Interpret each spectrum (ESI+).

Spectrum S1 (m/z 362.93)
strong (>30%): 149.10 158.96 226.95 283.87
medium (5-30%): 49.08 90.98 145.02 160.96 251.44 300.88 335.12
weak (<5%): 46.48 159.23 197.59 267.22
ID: Likely inorganic or metal-containing ion. This scan alone may not settle the call. It comes off at 10.6 min.

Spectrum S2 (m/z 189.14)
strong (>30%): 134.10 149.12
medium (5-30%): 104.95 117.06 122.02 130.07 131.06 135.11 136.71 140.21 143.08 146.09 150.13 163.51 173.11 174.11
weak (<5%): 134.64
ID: Ion C12H17N2+, likely [M+H]+ of C12H16N2; structure open. This scan alone may not settle the call. It comes off at 10.6 min.
Ranked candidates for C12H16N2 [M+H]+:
- 2-(N,2,4,6-tetramethylanilino)acetonitrile, Cc1cc(C)c(N(C)CC#N)c(C)c1 0.27
- other 0.73

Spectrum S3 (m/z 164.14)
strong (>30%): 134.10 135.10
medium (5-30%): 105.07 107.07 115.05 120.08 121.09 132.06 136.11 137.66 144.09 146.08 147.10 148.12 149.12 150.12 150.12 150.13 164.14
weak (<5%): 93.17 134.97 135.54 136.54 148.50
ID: Ion C11H18N+, likely [M+H]+ of C11H17N; structure open. This scan alone may not settle the call. It comes off at 10.6 min.

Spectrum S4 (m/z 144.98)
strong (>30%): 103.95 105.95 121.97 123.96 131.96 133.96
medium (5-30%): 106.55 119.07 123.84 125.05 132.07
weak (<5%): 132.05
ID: Likely inorganic or metal-containing ion. This scan alone may not settle the call. It comes off at 10.6 min.

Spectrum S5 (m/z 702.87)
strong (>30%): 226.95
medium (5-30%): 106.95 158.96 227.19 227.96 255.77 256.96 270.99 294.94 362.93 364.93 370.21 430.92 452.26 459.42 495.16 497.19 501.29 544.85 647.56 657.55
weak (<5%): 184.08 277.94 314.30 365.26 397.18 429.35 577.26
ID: Likely salt cluster ion: C7H14O21P2Na9+. This scan alone may not settle the call. It comes off at 10.6 min.

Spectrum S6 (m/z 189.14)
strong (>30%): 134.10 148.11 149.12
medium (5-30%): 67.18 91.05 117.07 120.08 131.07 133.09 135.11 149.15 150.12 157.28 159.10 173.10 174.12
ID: Ion formula probably C12H17N2+. This scan alone may not settle the call. It comes off at 10.7 min.

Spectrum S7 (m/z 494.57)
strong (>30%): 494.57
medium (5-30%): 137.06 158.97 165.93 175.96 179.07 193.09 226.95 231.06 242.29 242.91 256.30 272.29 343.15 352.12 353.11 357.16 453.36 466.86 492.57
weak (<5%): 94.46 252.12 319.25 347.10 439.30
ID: Ion formula probably C34H72N+. This scan alone may not settle the call. It comes off at 10.7 min.

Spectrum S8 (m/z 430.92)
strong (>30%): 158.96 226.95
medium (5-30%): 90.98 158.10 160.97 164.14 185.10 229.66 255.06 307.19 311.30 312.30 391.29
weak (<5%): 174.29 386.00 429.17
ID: Likely inorganic or metal-containing ion. This scan alone may not settle the call. It comes off at 10.9 min.

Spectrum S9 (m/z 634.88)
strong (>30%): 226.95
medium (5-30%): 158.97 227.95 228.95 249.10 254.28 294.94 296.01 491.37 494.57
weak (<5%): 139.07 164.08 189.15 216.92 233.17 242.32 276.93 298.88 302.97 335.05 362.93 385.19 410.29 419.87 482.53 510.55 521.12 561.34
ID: Likely inorganic or metal-containing ion. This scan alone may not settle the call. It comes off at 11.0 min.

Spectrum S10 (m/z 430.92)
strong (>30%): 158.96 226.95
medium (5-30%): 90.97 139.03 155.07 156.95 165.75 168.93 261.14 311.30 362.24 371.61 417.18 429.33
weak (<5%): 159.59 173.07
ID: Likely inorganic or metal-containing ion. This scan alone may not settle the call. It comes off at 11.0 min.

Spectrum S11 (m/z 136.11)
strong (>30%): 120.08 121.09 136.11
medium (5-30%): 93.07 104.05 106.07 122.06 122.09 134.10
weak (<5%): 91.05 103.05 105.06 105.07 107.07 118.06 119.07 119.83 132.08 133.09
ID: Ion formula C9H14N+; adduct and structure open. Class: Pyridines and derivatives. This scan alone may not settle the call. It comes off at 11.0 min.

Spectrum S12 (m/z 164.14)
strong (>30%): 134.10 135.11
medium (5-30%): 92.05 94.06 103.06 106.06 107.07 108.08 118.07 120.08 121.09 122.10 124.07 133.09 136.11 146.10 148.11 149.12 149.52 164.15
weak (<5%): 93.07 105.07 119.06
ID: Ion C11H18N+, likely [M+H]+ of C11H17N; structure open. Class: Pyridines and derivatives. This scan alone may not settle the call. It comes off at 11.1 min.

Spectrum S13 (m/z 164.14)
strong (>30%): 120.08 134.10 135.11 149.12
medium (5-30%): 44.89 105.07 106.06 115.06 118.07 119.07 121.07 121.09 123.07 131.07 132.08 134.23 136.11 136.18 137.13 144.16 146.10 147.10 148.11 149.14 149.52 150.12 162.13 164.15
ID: Ion formula probably C11H18N+. This scan alone may not settle the call. It comes off at 11.1 min.

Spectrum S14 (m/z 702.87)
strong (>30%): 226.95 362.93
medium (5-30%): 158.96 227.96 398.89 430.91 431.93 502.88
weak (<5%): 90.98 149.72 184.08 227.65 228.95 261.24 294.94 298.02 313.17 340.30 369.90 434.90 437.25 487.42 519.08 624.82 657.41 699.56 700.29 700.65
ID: Likely salt cluster ion: C7H14O21P2Na9+. This scan alone may not settle the call. It comes off at 11.2 min.

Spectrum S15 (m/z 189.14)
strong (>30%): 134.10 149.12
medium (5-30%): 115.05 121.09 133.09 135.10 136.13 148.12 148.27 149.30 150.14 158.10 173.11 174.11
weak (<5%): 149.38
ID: Ion formula C12H17N2+; adduct and structure open. This scan alone may not settle the call. It comes off at 11.2 min.

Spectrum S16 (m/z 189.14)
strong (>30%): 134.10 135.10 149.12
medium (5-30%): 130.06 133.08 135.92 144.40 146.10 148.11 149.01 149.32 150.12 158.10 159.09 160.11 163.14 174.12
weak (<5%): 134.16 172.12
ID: Ion formula probably C12H17N2+. This scan alone may not settle the call. It comes off at 11.2 min.

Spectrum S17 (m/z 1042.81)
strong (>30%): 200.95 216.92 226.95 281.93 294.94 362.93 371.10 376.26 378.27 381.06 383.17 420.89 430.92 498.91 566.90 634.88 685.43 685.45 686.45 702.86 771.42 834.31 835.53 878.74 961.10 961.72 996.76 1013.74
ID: Ion formula probably C64H109NNaO8+. Another ion of the same compound would help confirm this. It comes off at 11.3 min.

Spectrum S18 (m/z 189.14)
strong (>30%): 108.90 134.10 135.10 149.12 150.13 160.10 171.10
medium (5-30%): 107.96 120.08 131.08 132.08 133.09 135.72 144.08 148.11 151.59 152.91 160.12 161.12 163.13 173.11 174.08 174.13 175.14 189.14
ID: Ion formula probably C12H17N2+. This scan alone may not settle the call. It comes off at 11.3 min.

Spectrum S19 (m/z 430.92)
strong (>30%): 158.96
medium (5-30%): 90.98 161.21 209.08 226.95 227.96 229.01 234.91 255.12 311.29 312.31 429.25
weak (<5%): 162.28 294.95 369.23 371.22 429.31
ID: Likely inorganic or metal-containing ion. This scan alone may not settle the call. It comes off at 11.5 min.

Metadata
Species: Homo sapiens
Mass spectrometer: maXis
Preparation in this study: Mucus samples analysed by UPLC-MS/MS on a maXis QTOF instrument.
Sample metadata: material: lung mucus (sputum)
Project: CF sinusitis samples
